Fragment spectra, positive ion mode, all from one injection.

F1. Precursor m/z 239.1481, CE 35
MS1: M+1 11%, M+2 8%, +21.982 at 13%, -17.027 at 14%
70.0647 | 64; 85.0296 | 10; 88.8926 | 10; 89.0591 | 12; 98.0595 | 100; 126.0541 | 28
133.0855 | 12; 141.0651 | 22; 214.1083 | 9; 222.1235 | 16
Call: No confident match or formula. RT = 3.8 min

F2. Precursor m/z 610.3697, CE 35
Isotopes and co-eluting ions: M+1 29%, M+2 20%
86.0960 | 14 [C5H12N+]; 89.0592 | 3; 124.9992 | 7 [C2H6O4P+]; 184.0726 | 100 [C5H15NO4P+]; 355.0702 | 3; 390.7485 | 2
610.3705 | 31 [precursor]
Call: A weak lead: PC 21:1;O2, C29H56NO10P, [M+H]+. Confidence 0.94. RT = 3.6 min

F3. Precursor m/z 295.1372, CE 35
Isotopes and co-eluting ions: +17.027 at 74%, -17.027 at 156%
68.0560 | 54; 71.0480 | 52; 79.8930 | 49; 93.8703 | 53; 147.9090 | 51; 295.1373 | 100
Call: Best ion formula, uncertain: C11H20N4NaO4+. Another ion of the same compound would help confirm this. Much of the strong signal is not assigned to this ion. RT = 3.8 min

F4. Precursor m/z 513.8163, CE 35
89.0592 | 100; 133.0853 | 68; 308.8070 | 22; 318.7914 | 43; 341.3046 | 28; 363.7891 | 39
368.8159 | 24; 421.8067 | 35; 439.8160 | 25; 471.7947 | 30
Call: Reads as inorganic or metal-containing ion. Confidence 0.80. The spectrum may be mixed. RT = 3.7 min

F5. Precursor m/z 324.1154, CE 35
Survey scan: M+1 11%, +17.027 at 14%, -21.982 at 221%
76.1087 | 4; 119.8834 | 4; 157.9052 | 5; 221.0891 | 12 [C9H14N2NaO3+]; 267.0942 | 13 [C10H16N2NaO5+ (loss of C2H3NO)]; 297.2511 | 5
324.1154 | 100 [precursor]
Call: Best ion formula, uncertain: C12H19N3NaO6+. Confidence 0.69. RT = 3.5 min.
Structure candidates for C12H19N3O6 [M+Na]+, most likely first: Glypromate, NCC(=O)N1CCCC1C(=O)NC(CCC(=O)O)C(=O)O 49% | not listed 51%

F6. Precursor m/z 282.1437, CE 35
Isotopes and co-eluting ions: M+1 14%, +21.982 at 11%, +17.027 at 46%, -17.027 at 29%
64.9163 | 4; 70.0647 | 100 [C4H8N+]; 72.0942 | 3; 134.0957 | 5 [C9H12N+]; 155.0810 | 4; 183.0757 | 21 [C8H11N2O3+ (loss of C5H9NO)]
187.9123 | 3; 231.1106 | 3; 240.9962 | 4; 242.7561 | 3
Call: Best ion formula, uncertain: C13H20N3O4+. Confidence 0.78. RT = 3.5 min

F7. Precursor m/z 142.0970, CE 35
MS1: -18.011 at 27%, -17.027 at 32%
55.0539 | 14 [C4H7+ (loss of C2H5N3O)]; 55.0554 | 2; 56.0492 | 7 [C3H6N+ (loss of C3H6N2O)]; 72.0804 | 68 [C4H10N+ (loss of C2H2N2O)]; 84.0804 | 100 [C5H10N+ (loss of CH2N2O)]; 114.1020 | 5 [C5H12N3+ (loss of CO)]
142.0969 | 14 [precursor]
Call: Likely formula C6H11N3O ([M+H]+, ion C6H12N3O+). Confidence 0.88. RT = 3.8 min.
Structure candidates for C6H11N3O [M+H]+, most likely first: 2-amino-4-propan-2-yl-1,4-dihydroimidazol-5-one, CC(C)C1N=C(N)NC1=O 4% | 2-amino-4-propyl-1,4-dihydroimidazol-5-one, CCCC1N=C(N)NC1=O 3% | 4-amino-5-ethyl-5-methyl-1H-imidazol-2-one, CCC1(C)NC(=O)N=C1N 3% | 2-amino-4-ethyl-4-methyl-1H-imidazol-5-one, CCC1(C)N=C(N)NC1=O 3% | not listed 87%

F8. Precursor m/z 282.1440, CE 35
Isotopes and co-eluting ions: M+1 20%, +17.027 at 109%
56.9389 | 5; 70.0647 | 100 [C4H8N+]; 86.0961 | 5 [C5H12N+]; 106.9653 | 6; 129.0978 | 4; 139.0860 | 8 [C7H11N2O+]
167.0805 | 5 [C8H11N2O2+]; 177.7962 | 4; 211.1067 | 7 [C10H15N2O3+ (loss of C3H5NO)]; 272.9005 | 5
Call: Best ion formula, uncertain: C13H20N3O4+. Confidence 0.76. RT = 3.6 min

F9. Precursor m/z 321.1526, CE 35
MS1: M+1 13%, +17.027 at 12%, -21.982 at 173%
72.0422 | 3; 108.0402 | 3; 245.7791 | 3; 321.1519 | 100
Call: Likely formula C13H22N4O4 ([M+Na]+, ion C13H22N4NaO4+). Another ion of the same compound would help confirm this. Confidence 0.92. RT = 3.6 min

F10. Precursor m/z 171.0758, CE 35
55.0539 | 38 [C4H7+]; 70.0647 | 54 [C4H8N+]; 72.0440 | 100 [C3H6NO+ (loss of C4H5NO2)]; 82.0647 | 40 [C5H8N+ (loss of C2H3NO3)]; 83.0851 | 26 [C6H11+ (loss of CN2O3)]; 86.0595 | 21 [C4H8NO+ (loss of C3H3NO2)]
89.0704 | 44 [C3H9N2O+ (loss of C4H2O2)]; 110.0594 | 28 [C6H8NO+ (loss of CH3NO2)]; 128.0700 | 22 [C6H10NO2+ (loss of HNCO)]; 171.0757 | 89 [precursor]
Call: Likely formula C7H10N2O3 ([M+H]+, ion C7H11N2O3+). Confidence 0.85. The spectrum may be mixed. RT = 3.7 min.
Structure candidates for C7H10N2O3 [M+H]+, most likely first: CC1=C(C(=O)O)C(C)NC(=O)N1 49% | 5-cyclopropyl-2-oxoimidazolidine-4-carboxylic acid, O=C1NC(C(=O)O)C(C2CC2)N1 4% | not listed 47%

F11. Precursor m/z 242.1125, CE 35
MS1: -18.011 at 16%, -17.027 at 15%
70.0647 | 12 [C4H8N+]; 84.0804 | 14 [C5H10N+]; 111.0911 | 64 [C6H11N2+]; 114.0542 | 25 [C5H8NO2+]; 116.1390 | 9; 125.0703 | 33 [C6H9N2O+]
128.0699 | 43 [C6H10NO2+]; 139.0860 | 100 [C7H11N2O+]; 167.0806 | 18 [C8H11N2O2+ (loss of C2H5NO2)]; 200.8520 | 10
Call: Likely formula C10H15N3O4 ([M+H]+, ion C10H16N3O4+). Confidence 0.72. RT = 3.6 min

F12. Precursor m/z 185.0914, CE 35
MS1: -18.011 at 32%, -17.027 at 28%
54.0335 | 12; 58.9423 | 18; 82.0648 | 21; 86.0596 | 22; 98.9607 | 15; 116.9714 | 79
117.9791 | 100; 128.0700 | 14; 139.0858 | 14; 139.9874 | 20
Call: Best ion formula, uncertain: C8H13N2O3+. Much of the strong signal is not assigned to this ion. RT = 3.6 min

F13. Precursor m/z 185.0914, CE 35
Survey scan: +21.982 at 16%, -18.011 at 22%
68.0491 | 83 [C4H6N+]; 70.0648 | 25 [C4H8N+]; 82.0646 | 77 [C5H8N+]; 86.0595 | 51 [C4H8NO+ (loss of C4H5NO2)]; 98.9607 | 24; 111.0911 | 36 [C6H11N2+ (loss of C2H2O3)]
116.9713 | 94; 117.9791 | 100; 139.0860 | 48 [C7H11N2O+ (loss of CH2O2)]; 185.0912 | 80 [precursor]
Call: Best ion formula, uncertain: C8H13N2O3+. Confidence 0.70. RT = 3.6 min.
Structure candidates for C8H12N2O3 [M+H]+, most likely first: 1-(2-cyanoethyl)-1-oxidopyrrolidin-1-ium-2-carboxylic acid, N#CCC[N+]1([O-])CCCC1C(=O)O 8% | CN1CC(=O)N2CC(O)CC2C1=O 6% | not listed 86%

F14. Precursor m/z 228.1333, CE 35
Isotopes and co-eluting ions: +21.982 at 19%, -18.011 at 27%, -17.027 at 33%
55.0539 | 33 [C4H7+]; 61.9268 | 23; 70.0647 | 100 [C4H8N+]; 72.0803 | 55 [C4H10N+]; 84.0441 | 37 [C4H6NO+]; 115.0861 | 49 [C5H11N2O+]
116.8543 | 21; 129.0732 | 48
Call: Best ion formula, uncertain: C10H18N3O3+. Confidence 0.72. RT = 3.5 min

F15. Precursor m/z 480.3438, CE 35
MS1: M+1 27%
71.0852 | 10 [C5H11+]; 86.0960 | 31 [C5H12N+]; 89.0593 | 17; 104.1065 | 42 [C5H14NO+]; 124.9992 | 22 [C2H6O4P+]; 133.0854 | 10
181.0258 | 13 [C5H10O5P+]; 184.0726 | 32 [C5H15NO4P+]; 220.7949 | 9; 480.3437 | 100 [precursor]
Call: Likely formula C24H50NO6P ([M+H]+, ion C24H51NO6P+). Likely class: Glycerophospholipids. This scan alone may not settle the call. Confidence 0.71. RT = 3.8 min

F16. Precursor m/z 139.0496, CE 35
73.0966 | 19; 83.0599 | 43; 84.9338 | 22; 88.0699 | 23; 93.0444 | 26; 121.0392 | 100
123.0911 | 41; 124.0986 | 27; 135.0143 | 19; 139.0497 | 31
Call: Likely formula C6H6N2O2 ([M+H]+, ion C6H7N2O2+). The spectrum may be mixed. RT = 3.7 min

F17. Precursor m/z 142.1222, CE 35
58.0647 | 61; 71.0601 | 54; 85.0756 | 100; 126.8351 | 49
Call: Likely formula C8H15NO ([M+H]+, ion C8H16NO+). The spectrum may be mixed. RT = 3.5 min

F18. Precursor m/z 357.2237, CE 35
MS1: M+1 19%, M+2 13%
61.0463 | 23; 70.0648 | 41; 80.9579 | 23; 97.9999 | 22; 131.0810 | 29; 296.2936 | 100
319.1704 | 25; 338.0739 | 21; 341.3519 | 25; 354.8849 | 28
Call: Not annotated. RT = 3.7 min

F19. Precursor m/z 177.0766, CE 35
81.0443 | 83 [C4H5N2+ (loss of C4H4N2O)]; 108.0551 | 59 [C5H6N3+ (loss of C3H3NO)]; 126.0284 | 23; 177.0764 | 100 [precursor]
Call: Likely formula C8H8N4O ([M+H]+, ion C8H9N4O+). Confidence 0.89. RT = 3.6 min

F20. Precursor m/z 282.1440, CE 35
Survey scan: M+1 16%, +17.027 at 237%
59.9849 | 9; 68.0336 | 10; 70.0647 | 100 [C4H8N+]; 93.9291 | 9; 104.9203 | 10; 128.0081 | 9 [C3H2N3O3+]
139.0858 | 10 [C7H11N2O+]; 151.0860 | 14 [C8H11N2O+]; 209.1114 | 10; 237.1051 | 14
Call: Best ion formula, uncertain: C13H20N3O4+. This scan alone may not settle the call. Confidence 0.77. RT = 3.6 min

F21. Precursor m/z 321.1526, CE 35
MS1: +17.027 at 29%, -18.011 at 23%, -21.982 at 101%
76.8935 | 38; 79.8983 | 35; 91.9601 | 38; 120.0803 | 34 [C8H10N+]; 223.0679 | 100 [C8H12N2NaO4+ (loss of C5H10N2)]; 265.1152 | 66 [C11H18N2NaO4+ (loss of C2H4N2)]
304.8263 | 42
Call: Likely formula C13H22N4O4 ([M+Na]+, ion C13H22N4NaO4+). Another ion of the same compound would help confirm this. Confidence 0.90. RT = 3.7 min

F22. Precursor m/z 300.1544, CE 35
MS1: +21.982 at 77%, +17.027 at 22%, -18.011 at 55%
70.0647 | 82 [C4H8N+]; 86.9959 | 15; 89.0592 | 100 [C4H9O2+]; 98.0595 | 51 [C5H8NO+]; 109.9851 | 15; 126.0543 | 18 [C6H8NO2+]
133.0853 | 55 [C6H13O3+]; 183.0757 | 35 [C8H11N2O3+]; 197.1278 | 34 [C10H17N2O2+]; 283.1741 | 37
Call: Likely formula C13H21N3O5 ([M+H]+, ion C13H22N3O5+). Confidence 0.90. RT = 3.8 min.
Structure candidates for C13H21N3O5 [M+H]+, most likely first: CC(C)C(NC(=O)C1CCCN1C=O)C(=O)NCC(=O)O (in silico) 14% | CC(C)C(NC(=O)CNC(=O)C1CCCN1C=O)C(=O)O (in silico) 7% | not listed 79%

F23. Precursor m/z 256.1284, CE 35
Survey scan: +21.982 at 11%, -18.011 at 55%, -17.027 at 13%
70.0647 | 100 [C4H8N+]; 86.0961 | 70 [C5H12N+]; 88.0750 | 29 [C4H10NO+]; 89.0594 | 39 [C4H9O2+]; 139.0860 | 28 [C7H11N2O+]; 141.0653 | 55 [C6H9N2O2+]
141.8209 | 30; 220.9581 | 29
Call: Likely formula C11H17N3O4 ([M+H]+, ion C11H18N3O4+). Confidence 0.86. RT = 3.8 min

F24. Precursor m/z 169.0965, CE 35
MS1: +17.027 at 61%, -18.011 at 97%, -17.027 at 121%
53.0118 | 28; 53.9918 | 28; 59.8972 | 29; 70.0647 | 52 [C4H8N+ (loss of C4H5NO2)]; 98.0595 | 100 [C5H8NO+ (loss of C3H5NO)]; 124.0751 | 35 [C7H10NO+ (loss of CH3NO)]
131.8752 | 32; 152.0701 | 46 [C8H10NO2+ (loss of NH3)]
Call: Likely formula C8H12N2O2 ([M+H]+, ion C8H13N2O2+). Confidence 0.88. RT = 3.6 min.
Structure candidates for C8H12N2O2 [M+H]+, most likely first: 2-[(2-oxopyrrolidin-1-yl)methyl]prop-2-enamide, C=C(CN1CCCC1=O)C(N)=O 19% | not listed 81%

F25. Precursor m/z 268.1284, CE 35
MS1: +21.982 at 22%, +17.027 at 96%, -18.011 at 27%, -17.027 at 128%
61.9265 | 29; 70.0647 | 80 [C4H8N+]; 73.0281 | 43 [C3H5O2+]; 73.9875 | 25 [CNO3+]; 114.0546 | 53 [C5H8NO2+]; 116.0701 | 55 [C5H10NO2+]
125.0703 | 100 [C6H9N2O+]; 165.1017 | 61 [C9H13N2O+]; 187.8273 | 28; 257.0288 | 25
Call: Likely formula C12H17N3O4 ([M+H]+, ion C12H18N3O4+). Likely class: Carboxylic acids and derivatives. Confidence 0.79. RT = 3.8 min

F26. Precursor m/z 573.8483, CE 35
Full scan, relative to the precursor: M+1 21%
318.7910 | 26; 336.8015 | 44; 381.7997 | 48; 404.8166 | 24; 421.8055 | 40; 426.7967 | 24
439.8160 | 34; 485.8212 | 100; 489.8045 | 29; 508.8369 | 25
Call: Reads as inorganic or metal-containing ion. Confidence 0.80. RT = 3.7 min

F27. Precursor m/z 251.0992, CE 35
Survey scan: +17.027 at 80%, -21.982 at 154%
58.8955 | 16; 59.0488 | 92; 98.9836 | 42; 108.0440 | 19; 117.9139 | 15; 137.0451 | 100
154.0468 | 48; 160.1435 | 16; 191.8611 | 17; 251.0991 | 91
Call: The ion is C10H16N2NaO4+. Another ion of the same compound would help confirm this. RT = 3.8 min

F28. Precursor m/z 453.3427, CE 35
104.0617 | 10 [C8H8+•]; 114.0907 | 19 [C6H12NO+]; 160.9400 | 10; 209.1633 | 19 [C12H21N2O+]; 251.0993 | 17; 322.2477 | 19 [C18H32N3O2+]
395.3635 | 23; 427.2247 | 8; 435.3318 | 40 [C24H43N4O3+ (loss of H2O)]; 453.3427 | 100 [precursor]
Call: The ion is C24H45N4O4+. Likely class: Lactams. This scan alone may not settle the call. Confidence 0.97. The spectrum may be mixed. RT = 3.7 min

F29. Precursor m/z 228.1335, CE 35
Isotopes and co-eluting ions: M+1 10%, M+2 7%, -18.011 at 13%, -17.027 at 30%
55.0538 | 14 [C4H7+]; 56.9715 | 14; 61.9121 | 13; 70.0647 | 100 [C4H8N+]; 72.0804 | 55 [C4H10N+]; 87.0632 | 13
115.0861 | 61 [C5H11N2O+]; 127.0646 | 13
Call: Best ion formula, uncertain: C10H18N3O3+. Confidence 0.72. RT = 3.6 min

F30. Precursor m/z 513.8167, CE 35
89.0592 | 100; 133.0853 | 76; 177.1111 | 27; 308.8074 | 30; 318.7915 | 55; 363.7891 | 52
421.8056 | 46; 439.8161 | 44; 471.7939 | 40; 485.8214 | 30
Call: Reads as inorganic or metal-containing ion. Confidence 0.80. The spectrum may be mixed. RT = 3.6 min

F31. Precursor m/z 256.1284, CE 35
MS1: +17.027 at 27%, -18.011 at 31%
72.0804 | 100 [C4H10N+]; 88.9198 | 14; 89.0592 | 27 [C4H9O2+]; 100.0751 | 16 [C5H10NO+]; 100.8719 | 11; 147.9169 | 13
153.1015 | 12 [C8H13N2O+]; 190.9856 | 14; 196.1685 | 20; 237.8106 | 11
Call: Best ion formula, uncertain: C11H18N3O4+. Confidence 0.68. RT = 3.6 min

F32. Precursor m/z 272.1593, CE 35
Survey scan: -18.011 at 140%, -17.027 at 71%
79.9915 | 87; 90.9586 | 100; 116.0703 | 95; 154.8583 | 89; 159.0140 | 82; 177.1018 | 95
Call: The ion is C12H22N3O4+. This scan alone may not settle the call. Much of the strong signal is not assigned to this ion. RT = 3.7 min

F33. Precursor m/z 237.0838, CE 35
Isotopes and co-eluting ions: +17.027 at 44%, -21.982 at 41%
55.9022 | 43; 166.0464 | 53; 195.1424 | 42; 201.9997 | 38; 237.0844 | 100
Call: Best ion formula, uncertain: C9H14N2NaO4+. This scan alone may not settle the call. RT = 3.7 min

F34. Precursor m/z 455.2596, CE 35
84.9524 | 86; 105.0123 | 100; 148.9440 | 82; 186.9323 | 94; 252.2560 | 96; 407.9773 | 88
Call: Best ion formula, uncertain: C20H35N6O6+. Another ion of the same compound would help confirm this. Much of the strong signal is not assigned to this ion. RT = 3.6 min

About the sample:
Species: Homo sapiens
MS platform: Obitrap ID-X Tribrid
Method: HILIC, positive ESI, metabolomics
Clinical group: deceased body donor
Material: tibial bone
Decomposition stage: Fresh
Time: 2-10 days (fresh, pre-placement)
Data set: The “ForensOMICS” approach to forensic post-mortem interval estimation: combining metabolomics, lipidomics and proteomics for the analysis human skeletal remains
